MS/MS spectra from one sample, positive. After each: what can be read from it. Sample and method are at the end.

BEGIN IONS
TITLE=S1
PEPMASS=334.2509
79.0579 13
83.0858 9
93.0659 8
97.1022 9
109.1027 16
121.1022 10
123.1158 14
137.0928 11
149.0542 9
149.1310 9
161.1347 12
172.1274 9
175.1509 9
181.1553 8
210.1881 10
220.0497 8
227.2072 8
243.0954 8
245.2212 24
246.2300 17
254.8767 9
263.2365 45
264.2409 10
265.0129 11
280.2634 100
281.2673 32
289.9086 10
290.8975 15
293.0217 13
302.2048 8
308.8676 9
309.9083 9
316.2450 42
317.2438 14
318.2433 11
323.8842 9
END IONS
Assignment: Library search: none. Formula: undetermined. By mass alone: 121.1022 C9H13+, 97.1022 C7H13+, 83.0858 C6H11+. Retention time: 451 s.

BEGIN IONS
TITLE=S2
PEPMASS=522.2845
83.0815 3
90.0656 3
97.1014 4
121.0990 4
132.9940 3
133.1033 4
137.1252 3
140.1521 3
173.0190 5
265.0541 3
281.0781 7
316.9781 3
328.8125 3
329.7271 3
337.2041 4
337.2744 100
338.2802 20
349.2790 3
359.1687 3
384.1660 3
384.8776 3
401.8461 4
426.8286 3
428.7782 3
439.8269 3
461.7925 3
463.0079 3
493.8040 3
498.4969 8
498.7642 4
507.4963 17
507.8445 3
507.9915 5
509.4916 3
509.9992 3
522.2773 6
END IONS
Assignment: Best ion formula, uncertain: C24H45NO9P+. Class: Glycerophospholipids. Retention time: 400 s.
Peaks: 337.2744 = C21H37O3+; 522.2773 = precursor

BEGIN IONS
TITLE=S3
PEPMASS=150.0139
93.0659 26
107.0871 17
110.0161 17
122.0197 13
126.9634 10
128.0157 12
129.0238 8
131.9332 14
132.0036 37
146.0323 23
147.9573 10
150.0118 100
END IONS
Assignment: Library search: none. Formula: undetermined. Neutral losses: H2O to 132.0036, CO to 122.0197. Retention time: 419 s.

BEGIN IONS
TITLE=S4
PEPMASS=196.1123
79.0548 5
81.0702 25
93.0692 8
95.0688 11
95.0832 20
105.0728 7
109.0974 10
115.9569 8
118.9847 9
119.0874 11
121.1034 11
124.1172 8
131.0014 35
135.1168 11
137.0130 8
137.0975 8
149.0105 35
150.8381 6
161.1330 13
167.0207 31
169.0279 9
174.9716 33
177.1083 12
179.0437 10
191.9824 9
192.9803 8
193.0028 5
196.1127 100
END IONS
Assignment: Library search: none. Formula: undetermined. Retention time: 497 s.

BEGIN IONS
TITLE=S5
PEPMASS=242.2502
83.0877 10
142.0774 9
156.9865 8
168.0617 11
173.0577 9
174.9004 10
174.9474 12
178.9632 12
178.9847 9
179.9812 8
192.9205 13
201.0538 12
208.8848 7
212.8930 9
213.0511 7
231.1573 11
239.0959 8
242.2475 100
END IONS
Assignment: Best ion formula, uncertain: C15H32NO+. A better scan would help confirm this. Retention time: 594 s.

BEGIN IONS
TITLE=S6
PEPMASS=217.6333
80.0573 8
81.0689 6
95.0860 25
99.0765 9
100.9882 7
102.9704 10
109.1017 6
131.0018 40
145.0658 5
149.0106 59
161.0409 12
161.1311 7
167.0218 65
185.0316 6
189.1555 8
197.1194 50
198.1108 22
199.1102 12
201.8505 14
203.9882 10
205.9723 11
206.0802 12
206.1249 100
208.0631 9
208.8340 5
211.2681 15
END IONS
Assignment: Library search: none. Formula: undetermined. Retention time: 533 s.

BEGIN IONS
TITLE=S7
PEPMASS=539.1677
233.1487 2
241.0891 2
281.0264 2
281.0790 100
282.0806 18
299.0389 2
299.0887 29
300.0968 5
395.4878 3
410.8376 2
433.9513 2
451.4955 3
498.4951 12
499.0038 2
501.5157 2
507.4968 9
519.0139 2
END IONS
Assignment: Ion formula C30H28NaO8+; adduct and structure open. A better scan would help confirm this. Retention time: 367 s.

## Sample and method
Organism or sample type: Citrus sinensis
MS platform: maXis 4G
Study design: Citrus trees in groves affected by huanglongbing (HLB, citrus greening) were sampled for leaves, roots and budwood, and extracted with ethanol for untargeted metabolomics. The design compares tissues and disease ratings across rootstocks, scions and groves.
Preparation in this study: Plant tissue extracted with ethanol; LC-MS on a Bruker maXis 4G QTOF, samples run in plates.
Material: Budwood
Hlb disease rating: 0.5
Health: Unclassified
Genotype: rootstock: Sour Orange
Strain: Parson Brown
Project: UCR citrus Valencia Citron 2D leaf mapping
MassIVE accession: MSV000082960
